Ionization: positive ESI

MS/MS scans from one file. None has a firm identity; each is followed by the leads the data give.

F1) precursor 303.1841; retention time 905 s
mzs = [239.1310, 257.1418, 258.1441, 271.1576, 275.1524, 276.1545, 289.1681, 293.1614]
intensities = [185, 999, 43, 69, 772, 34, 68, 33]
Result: Likely metal adduct ion. Confidence 0.65.

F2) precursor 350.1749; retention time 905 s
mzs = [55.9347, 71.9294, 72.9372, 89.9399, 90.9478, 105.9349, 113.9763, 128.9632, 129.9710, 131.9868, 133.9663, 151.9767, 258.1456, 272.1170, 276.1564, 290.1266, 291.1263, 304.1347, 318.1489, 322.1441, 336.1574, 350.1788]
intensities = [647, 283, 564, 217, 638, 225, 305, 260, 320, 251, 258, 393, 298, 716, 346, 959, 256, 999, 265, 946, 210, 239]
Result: Reads as iron adduct ion (FeC15H34O5+). Confidence 0.83.

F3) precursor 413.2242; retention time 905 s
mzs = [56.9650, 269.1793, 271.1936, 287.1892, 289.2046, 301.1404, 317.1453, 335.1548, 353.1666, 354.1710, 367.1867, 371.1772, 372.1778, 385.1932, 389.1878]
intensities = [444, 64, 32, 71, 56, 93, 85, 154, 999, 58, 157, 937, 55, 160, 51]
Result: Mass differences fit C2H4 to 385.1932, C3H6 to 371.1772. Formula: undetermined. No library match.
